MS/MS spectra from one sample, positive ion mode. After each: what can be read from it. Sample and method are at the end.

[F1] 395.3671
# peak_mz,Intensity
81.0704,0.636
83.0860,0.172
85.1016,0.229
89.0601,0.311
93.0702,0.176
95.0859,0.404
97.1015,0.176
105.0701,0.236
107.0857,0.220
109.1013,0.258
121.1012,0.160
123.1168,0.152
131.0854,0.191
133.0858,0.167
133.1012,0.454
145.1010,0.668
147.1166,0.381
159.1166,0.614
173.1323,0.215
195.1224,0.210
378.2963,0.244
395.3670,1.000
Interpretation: Ion formula probably C29H47+. Likely class: Steroids and steroid derivatives. Retention 345 s.
Structure candidates, most likely first: 0.19 Ikshusterol, CCC(CCC(C)C1CCC2C3C(O)C=C4CC(O)CCC4(C)C3CCC12C)C(C)C as [M+H-2H2O]+; 0.04 Stigmast-4-ene-3,6-diol, CCC(CCC(C)C1CCC2C3CC(O)C4=CC(O)CCC4(C)C3CCC12C)C(C)C as [M+H-2H2O]+; 0.04 CCC(CCC(C)C1CCC2C3C=CC4=CC=CCC4(C)C3CCC12C)C(C)C as [M+H]+; 0.73 something else
Annotated peaks: 395.3670 C29H47+ precursor; 173.1323 C13H17+; 159.1166 C12H15+; 147.1166 C11H15+; 145.1010 C11H13+; 131.0854 C10H11+; 123.1168 C9H15+; 109.1013 C8H13+; 107.0857 C8H11+; 105.0701 C8H9+; 97.1015 C7H13+; 95.0859 C7H11+; 93.0702 C7H9+; 85.1016 C6H13+; 83.0860 C6H11+; 81.0704 C6H9+

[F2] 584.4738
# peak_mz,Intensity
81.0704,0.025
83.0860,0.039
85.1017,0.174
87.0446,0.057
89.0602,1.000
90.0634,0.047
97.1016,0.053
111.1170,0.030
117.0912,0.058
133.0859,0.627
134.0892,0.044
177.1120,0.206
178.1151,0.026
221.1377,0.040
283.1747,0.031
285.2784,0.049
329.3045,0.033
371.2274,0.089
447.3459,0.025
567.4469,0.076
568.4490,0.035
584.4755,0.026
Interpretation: [M+NH4]+ of C30H62O9; a weak lead is CCCCCCCCCCCCCCOCCOCCOCCOCCOCCOCCOCCOCCO or something close to it. Likely class: Organooxygen compounds. Retention 345 s.
Structure candidates for C30H62O9 [M+NH4]+, most likely first: 0.64 CCCCCCCCCCCCCCOCCOCCOCCOCCOCCOCCOCCOCCO; 0.36 something else
Annotated peaks: 584.4755 C30H66NO9+ precursor; 567.4469 C30H63O9+; 371.2274 C16H35O9+; 285.2784 C18H37O2+; 221.1377 C10H21O5+; 177.1120 C8H17O4+; 117.0912 C6H13O2+; 97.1016 C7H13+; 89.0602 C4H9O2+; 87.0446 C4H7O2+; 85.1017 C6H13+

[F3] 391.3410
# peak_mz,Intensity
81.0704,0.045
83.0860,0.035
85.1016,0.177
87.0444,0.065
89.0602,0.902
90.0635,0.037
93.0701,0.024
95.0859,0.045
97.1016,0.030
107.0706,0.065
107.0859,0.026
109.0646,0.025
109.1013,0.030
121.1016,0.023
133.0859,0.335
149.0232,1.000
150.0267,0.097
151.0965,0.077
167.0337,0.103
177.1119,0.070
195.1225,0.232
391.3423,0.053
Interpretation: Composition C22H47O5+; not identified further. Likely class: Organooxygen compounds. Retention 347 s.
Annotated peaks: 391.3423 C22H47O5+ precursor; 195.1225 C8H19O5+; 151.0965 C6H15O4+; 107.0706 C4H11O3+; 95.0859 C7H11+; 87.0444 C4H7O2+; 85.1016 C6H13+; 81.0704 C6H9+

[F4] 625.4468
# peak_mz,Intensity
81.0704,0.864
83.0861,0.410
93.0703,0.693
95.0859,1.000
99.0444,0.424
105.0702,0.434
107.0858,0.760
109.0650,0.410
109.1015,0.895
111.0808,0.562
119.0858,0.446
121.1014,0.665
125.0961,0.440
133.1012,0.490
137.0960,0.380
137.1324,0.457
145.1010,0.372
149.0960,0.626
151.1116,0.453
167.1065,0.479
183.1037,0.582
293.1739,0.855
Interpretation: Tentative formulas, best first: C39H61O6+ 0.88. If right, neutral C39H60O6, [M+H]+. If C39H61O6+: fragment formulas: 293.1739 C17H25O4+, 167.1065 C10H15O2+, 151.1116 C10H15O+, 145.1010 C11H13+, 137.1324 C10H17+, 137.0960 C9H13O+, 119.0858 C9H11+, 111.0808 C7H11O+, 109.1015 C8H13+, 109.0650 C7H9O+, 107.0858 C8H11+, 105.0702 C8H9+, 99.0444 C5H7O2+, 95.0859 C7H11+, 93.0703 C7H9+, 83.0861 C6H11+, 81.0704 C6H9+. Retention 347 s.

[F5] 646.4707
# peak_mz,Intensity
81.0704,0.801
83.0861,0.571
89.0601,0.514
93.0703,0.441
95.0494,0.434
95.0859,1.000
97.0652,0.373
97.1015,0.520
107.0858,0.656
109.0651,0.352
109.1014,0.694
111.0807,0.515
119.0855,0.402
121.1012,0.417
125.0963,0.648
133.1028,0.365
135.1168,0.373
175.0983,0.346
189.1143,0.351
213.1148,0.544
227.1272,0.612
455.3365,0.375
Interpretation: Low-mass fragments fit 135.1168 C10H15+, 119.0855 C9H11+, 111.0807 C7H11O+, 109.1014 C8H13+, 109.0651 C7H9O+, 107.0858 C8H11+, 97.1015 C7H13+, 97.0652 C6H9O+, 95.0859 C7H11+, 95.0494 C6H7O+, 93.0703 C7H9+, 89.0601 C4H9O2+, 83.0861 C6H11+, 81.0704 C6H9+. Tentative formulas, best first: C35H68NO7S+ 0.47. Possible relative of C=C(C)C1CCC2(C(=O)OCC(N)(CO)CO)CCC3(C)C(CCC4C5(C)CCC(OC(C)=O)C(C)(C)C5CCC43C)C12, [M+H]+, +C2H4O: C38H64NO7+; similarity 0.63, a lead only. Retention 347 s.

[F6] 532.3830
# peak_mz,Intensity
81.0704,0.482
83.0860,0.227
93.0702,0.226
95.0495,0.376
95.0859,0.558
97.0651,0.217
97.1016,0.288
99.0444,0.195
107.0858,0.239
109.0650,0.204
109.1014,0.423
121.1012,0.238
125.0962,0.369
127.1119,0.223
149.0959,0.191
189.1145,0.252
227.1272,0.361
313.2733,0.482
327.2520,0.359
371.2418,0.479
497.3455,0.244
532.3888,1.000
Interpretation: Mass differences fit H2O + NH3 to 497.3455. Tentative formulas, best first: C28H54NO8+ 0.72. If C28H54NO8+: fragment formulas: 497.3455 C28H49O7+, 371.2418 C20H35O6+, 327.2520 C19H35O4+, 313.2733 C19H37O3+, 227.1272 C12H19O4+, 127.1119 C8H15O+, 109.1014 C8H13+, 109.0650 C7H9O+, 107.0858 C8H11+, 99.0444 C5H7O2+, 97.1016 C7H13+, 97.0651 C6H9O+, 95.0859 C7H11+, 95.0495 C6H7O+, 93.0702 C7H9+, 83.0860 C6H11+, 81.0704 C6H9+. Retention 347 s.

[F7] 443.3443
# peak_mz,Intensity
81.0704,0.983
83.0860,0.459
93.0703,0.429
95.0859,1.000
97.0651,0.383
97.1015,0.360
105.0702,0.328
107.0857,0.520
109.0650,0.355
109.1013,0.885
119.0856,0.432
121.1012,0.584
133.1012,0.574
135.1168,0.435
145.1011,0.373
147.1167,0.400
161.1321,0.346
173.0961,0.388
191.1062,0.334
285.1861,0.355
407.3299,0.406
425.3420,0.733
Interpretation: Low-mass fragments fit 161.1321 C12H17+, 147.1167 C11H15+, 145.1011 C11H13+, 135.1168 C10H15+, 119.0856 C9H11+, 109.1013 C8H13+, 109.0650 C7H9O+, 107.0857 C8H11+, 105.0702 C8H9+, 97.1015 C7H13+, 97.0651 C6H9O+, 95.0859 C7H11+, 93.0703 C7H9+, 83.0860 C6H11+, 81.0704 C6H9+. Retention 348 s.

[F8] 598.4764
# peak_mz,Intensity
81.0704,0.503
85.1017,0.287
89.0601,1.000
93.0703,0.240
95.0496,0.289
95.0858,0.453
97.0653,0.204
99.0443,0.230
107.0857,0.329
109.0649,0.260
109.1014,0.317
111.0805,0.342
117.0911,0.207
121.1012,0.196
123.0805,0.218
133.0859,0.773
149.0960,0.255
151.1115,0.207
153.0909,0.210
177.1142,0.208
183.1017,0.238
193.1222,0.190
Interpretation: Low-mass fragments fit 117.0911 C6H13O2+, 111.0805 C7H11O+, 109.1014 C8H13+, 109.0649 C7H9O+, 107.0857 C8H11+, 99.0443 C5H7O2+, 97.0653 C6H9O+, 95.0858 C7H11+, 95.0496 C6H7O+, 93.0703 C7H9+, 89.0601 C4H9O2+, 85.1017 C6H13+, 81.0704 C6H9+. Retention 348 s.

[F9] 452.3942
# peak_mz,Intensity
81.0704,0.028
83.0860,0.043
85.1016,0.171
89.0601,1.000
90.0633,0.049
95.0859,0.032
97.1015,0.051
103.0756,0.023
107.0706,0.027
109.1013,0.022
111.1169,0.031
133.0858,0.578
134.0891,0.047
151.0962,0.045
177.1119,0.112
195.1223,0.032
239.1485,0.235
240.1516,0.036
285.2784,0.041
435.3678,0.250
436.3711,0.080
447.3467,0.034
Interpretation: [M+NH4]+ of C24H50O6; a weak lead is CCCCCCCCCCCCCCOCCOCCOCCOCCOCCO or something close to it. Likely class: Organooxygen compounds. Retention 348 s.
Structure candidates for C24H50O6 [M+NH4]+, most likely first: 0.54 CCCCCCCCCCCCCCOCCOCCOCCOCCOCCO; 0.46 something else
Annotated peaks: 435.3678 C24H51O6+; 239.1485 C10H23O6+; 151.0962 C6H15O4+; 97.1015 C7H13+; 85.1016 C6H13+; 83.0860 C6H11+

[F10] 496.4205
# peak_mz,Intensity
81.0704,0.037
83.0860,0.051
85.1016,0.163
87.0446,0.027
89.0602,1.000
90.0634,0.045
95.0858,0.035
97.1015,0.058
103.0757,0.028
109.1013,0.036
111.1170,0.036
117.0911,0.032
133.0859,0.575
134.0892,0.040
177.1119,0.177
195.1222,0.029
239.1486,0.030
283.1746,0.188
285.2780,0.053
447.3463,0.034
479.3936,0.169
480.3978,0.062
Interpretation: Ion formula probably C26H58NO7+. Retention 348 s.
Structure candidates for C26H54O7 [M+NH4]+, most likely first: 0.41 3,6,9,12,15,18-Hexaoxadotriacontan-1-ol, CCCCCCCCCCCCCCOCCOCCOCCOCCOCCOCCO; 0.59 something else
Annotated peaks: 479.3936 C26H55O7+; 283.1746 C12H27O7+; 97.1015 C7H13+; 85.1016 C6H13+; 83.0860 C6H11+

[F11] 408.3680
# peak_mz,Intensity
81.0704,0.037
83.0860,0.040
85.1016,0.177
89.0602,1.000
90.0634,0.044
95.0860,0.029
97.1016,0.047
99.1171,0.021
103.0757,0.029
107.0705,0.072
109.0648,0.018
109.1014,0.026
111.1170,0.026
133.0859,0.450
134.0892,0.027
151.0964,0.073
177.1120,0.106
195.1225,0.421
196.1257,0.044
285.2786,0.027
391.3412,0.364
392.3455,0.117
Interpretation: [M+NH4]+ of C22H46O5; a weak lead is 2-[2-[2-(2-tetradecoxyethoxy)ethoxy]ethoxy]ethanol, CCCCCCCCCCCCCCOCCOCCOCCOCCO or something close to it. Likely class: Organooxygen compounds. Retention 348 s.
Structure candidates for C22H46O5 [M+NH4]+, most likely first: 0.69 2-[2-[2-(2-tetradecoxyethoxy)ethoxy]ethoxy]ethanol, CCCCCCCCCCCCCCOCCOCCOCCOCCO; 0.31 something else
Annotated peaks: 391.3412 C22H47O5+; 195.1225 C8H19O5+; 151.0964 C6H15O4+; 107.0705 C4H11O3+; 97.1016 C7H13+; 85.1016 C6H13+

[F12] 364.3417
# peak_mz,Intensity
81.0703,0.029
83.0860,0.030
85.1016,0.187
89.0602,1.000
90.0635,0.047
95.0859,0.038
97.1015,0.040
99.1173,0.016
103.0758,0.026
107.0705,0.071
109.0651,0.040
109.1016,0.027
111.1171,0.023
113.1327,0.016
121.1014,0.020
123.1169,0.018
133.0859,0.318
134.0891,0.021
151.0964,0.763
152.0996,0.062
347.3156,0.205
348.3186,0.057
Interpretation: [M+NH4]+ of C20H42O4; a weak lead is 2-[2-(2-tetradecoxyethoxy)ethoxy]ethanol, CCCCCCCCCCCCCCOCCOCCOCCO or something close to it. Likely class: Organooxygen compounds. Retention 349 s.
Structure candidates for C20H42O4 [M+NH4]+, most likely first: 0.61 2-[2-(2-tetradecoxyethoxy)ethoxy]ethanol, CCCCCCCCCCCCCCOCCOCCOCCO; 0.39 something else
Annotated peaks: 347.3156 C20H43O4+; 151.0964 C6H15O4+; 107.0705 C4H11O3+; 97.1015 C7H13+; 85.1016 C6H13+

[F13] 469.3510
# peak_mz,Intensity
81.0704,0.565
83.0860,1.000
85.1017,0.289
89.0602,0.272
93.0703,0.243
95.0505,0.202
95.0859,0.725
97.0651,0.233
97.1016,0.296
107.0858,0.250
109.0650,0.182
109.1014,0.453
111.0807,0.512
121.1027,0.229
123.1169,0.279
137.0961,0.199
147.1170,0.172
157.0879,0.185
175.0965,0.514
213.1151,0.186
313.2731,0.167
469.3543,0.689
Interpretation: Ion formula probably C27H49O6+. Retention 349 s.
Annotated peaks: 469.3543 C27H49O6+ precursor; 313.2731 C19H37O3+; 175.0965 C8H15O4+; 147.1170 C11H15+; 137.0961 C9H13O+; 123.1169 C9H15+; 111.0807 C7H11O+; 109.1014 C8H13+; 109.0650 C7H9O+; 107.0858 C8H11+; 97.1016 C7H13+; 97.0651 C6H9O+; 95.0859 C7H11+; 93.0703 C7H9+; 85.1017 C6H13+; 83.0860 C6H11+; 81.0704 C6H9+

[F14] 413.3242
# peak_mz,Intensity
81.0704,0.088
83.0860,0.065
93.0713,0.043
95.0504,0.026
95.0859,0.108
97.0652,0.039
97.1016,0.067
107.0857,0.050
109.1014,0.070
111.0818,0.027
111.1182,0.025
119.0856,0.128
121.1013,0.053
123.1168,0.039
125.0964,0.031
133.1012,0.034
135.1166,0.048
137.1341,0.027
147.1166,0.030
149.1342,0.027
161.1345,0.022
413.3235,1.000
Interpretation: [M+Na]+ of C22H46O5; a weak lead is 2-[2-[2-(2-tetradecoxyethoxy)ethoxy]ethoxy]ethanol, CCCCCCCCCCCCCCOCCOCCOCCOCCO or something close to it. Likely class: Organooxygen compounds. This ion alone may not settle the call. Retention 350 s.
Annotated peaks: 413.3235 C22H46NaO5+ precursor; 147.1166 C11H15+; 135.1166 C10H15+; 123.1168 C9H15+; 119.0856 C9H11+; 109.1014 C8H13+; 107.0857 C8H11+; 97.1016 C7H13+; 97.0652 C6H9O+; 95.0859 C7H11+; 83.0860 C6H11+; 81.0704 C6H9+

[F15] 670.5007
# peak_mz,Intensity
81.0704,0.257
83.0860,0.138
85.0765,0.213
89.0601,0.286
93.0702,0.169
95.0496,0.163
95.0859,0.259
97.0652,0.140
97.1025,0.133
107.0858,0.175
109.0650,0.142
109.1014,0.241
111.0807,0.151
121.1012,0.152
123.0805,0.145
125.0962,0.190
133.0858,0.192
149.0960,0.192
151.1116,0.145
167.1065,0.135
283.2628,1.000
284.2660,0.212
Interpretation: Low-mass fragments fit 151.1116 C10H15O+, 111.0807 C7H11O+, 109.1014 C8H13+, 109.0650 C7H9O+, 107.0858 C8H11+, 97.0652 C6H9O+, 95.0859 C7H11+, 95.0496 C6H7O+, 93.0702 C7H9+, 89.0601 C4H9O2+, 85.0765 C4H9N2+, 83.0860 C6H11+, 81.0704 C6H9+. Retention 350 s.

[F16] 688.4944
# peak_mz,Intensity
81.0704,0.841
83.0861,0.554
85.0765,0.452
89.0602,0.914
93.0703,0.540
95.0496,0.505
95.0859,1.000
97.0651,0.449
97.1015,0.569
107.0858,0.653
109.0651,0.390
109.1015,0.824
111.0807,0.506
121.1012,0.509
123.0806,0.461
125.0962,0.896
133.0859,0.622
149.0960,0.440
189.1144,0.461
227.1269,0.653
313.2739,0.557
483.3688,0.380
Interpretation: Low-mass fragments fit 111.0807 C7H11O+, 109.1015 C8H13+, 109.0651 C7H9O+, 107.0858 C8H11+, 97.1015 C7H13+, 97.0651 C6H9O+, 95.0859 C7H11+, 95.0496 C6H7O+, 93.0703 C7H9+, 89.0602 C4H9O2+, 85.0765 C4H9N2+, 83.0861 C6H11+, 81.0704 C6H9+. Retention 350 s.

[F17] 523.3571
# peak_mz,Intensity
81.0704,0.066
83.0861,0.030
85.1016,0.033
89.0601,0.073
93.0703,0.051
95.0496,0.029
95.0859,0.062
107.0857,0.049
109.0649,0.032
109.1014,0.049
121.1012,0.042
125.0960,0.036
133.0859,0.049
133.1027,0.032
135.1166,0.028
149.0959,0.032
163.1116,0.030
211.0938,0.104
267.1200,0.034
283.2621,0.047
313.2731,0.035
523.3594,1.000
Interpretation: Low-mass fragments fit 163.1116 C11H15O+, 135.1166 C10H15+, 109.1014 C8H13+, 109.0649 C7H9O+, 107.0857 C8H11+, 95.0859 C7H11+, 95.0496 C6H7O+, 93.0703 C7H9+, 89.0601 C4H9O2+, 85.1016 C6H13+, 83.0861 C6H11+, 81.0704 C6H9+. Retention 351 s.

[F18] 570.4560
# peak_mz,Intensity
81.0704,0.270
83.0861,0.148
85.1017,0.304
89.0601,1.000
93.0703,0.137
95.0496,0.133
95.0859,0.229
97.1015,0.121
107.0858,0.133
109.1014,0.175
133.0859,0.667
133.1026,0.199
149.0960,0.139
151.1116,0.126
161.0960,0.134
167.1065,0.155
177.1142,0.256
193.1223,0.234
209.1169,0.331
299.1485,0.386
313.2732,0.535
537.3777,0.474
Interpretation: Ion formula probably C29H64NO9+. This scan alone may not settle the call. Retention 351 s.
Annotated peaks: 313.2732 C19H37O3+; 209.1169 C12H17O3+; 193.1223 C12H17O2+; 177.1142 C11H15NO+•; 167.1065 C10H15O2+; 161.0960 C11H13O+; 151.1116 C10H15O+; 109.1014 C8H13+; 107.0858 C8H11+; 97.1015 C7H13+; 95.0859 C7H11+; 95.0496 C6H7O+; 93.0703 C7H9+; 89.0601 C4H9O2+; 85.1017 C6H13+; 83.0861 C6H11+; 81.0704 C6H9+

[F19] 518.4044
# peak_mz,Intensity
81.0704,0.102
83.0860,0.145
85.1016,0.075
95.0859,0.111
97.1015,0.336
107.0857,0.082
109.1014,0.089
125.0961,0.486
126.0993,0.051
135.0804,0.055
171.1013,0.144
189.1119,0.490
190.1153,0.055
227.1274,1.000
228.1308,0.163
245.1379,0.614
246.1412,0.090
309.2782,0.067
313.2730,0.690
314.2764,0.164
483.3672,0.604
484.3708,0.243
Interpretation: Ion formula probably C28H56NO7+. Retention 351 s.
Annotated peaks: 483.3672 C28H51O6+; 313.2730 C19H37O3+; 309.2782 C20H37O2+; 245.1379 C12H21O5+; 227.1274 C12H19O4+; 189.1119 C9H17O4+; 171.1013 C9H15O3+; 109.1014 C8H13+; 107.0857 C8H11+; 97.1015 C7H13+; 95.0859 C7H11+; 85.1016 C6H13+; 83.0860 C6H11+; 81.0704 C6H9+

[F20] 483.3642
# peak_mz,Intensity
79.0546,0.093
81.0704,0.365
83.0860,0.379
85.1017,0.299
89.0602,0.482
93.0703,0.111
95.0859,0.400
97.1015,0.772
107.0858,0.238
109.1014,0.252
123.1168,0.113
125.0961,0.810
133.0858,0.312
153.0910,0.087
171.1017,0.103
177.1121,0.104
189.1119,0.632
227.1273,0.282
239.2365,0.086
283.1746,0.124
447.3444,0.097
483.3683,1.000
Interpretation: Mass differences fit 2 H2O to 447.3444. Low-mass fragments fit 171.1017 C9H15O3+, 123.1168 C9H15+, 109.1014 C8H13+, 107.0858 C8H11+, 97.1015 C7H13+, 95.0859 C7H11+, 93.0703 C7H9+, 89.0602 C4H9O2+, 85.1017 C6H13+, 83.0860 C6H11+, 81.0704 C6H9+, 79.0546 C6H7+. Retention 352 s.

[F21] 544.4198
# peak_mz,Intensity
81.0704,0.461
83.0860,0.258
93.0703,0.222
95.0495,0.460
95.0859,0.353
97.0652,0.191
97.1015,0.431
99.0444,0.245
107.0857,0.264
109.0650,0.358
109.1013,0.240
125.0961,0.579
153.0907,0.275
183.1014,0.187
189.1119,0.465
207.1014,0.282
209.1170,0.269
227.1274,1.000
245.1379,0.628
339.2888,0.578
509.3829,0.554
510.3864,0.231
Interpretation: Ion C30H58NO7+, likely [M+NH4]+ of C30H54O7; structure open. This scan alone may not settle the call. Retention 352 s.
Annotated peaks: 509.3829 C30H53O6+; 339.2888 C21H39O3+; 245.1379 C12H21O5+; 227.1274 C12H19O4+; 209.1170 C12H17O3+; 207.1014 C12H15O3+; 189.1119 C9H17O4+; 183.1014 C10H15O3+; 109.1013 C8H13+; 109.0650 C7H9O+; 107.0857 C8H11+; 99.0444 C5H7O2+; 97.1015 C7H13+; 97.0652 C6H9O+; 95.0859 C7H11+; 95.0495 C6H7O+; 93.0703 C7H9+; 83.0860 C6H11+; 81.0704 C6H9+

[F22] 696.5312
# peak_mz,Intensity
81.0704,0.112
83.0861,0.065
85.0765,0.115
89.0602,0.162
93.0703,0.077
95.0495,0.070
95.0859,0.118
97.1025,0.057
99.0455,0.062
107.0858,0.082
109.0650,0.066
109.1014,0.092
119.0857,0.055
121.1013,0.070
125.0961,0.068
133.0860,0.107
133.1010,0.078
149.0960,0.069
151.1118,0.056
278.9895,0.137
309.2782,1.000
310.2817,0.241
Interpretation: Low-mass fragments fit 151.1118 C10H15O+, 119.0857 C9H11+, 109.1014 C8H13+, 109.0650 C7H9O+, 107.0858 C8H11+, 95.0859 C7H11+, 95.0495 C6H7O+, 93.0703 C7H9+, 89.0602 C4H9O2+, 85.0765 C4H9N2+, 83.0861 C6H11+, 81.0704 C6H9+. Retention 352 s.

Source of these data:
Source given for the study: drinking fountain
Mass spectrometer: Q Exactive
Preparation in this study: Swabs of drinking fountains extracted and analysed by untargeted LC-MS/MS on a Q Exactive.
Material: drinking fountain swab
Setting: public drinking fountain
Title: Wide MS Course Human Habitat Group 5
MassIVE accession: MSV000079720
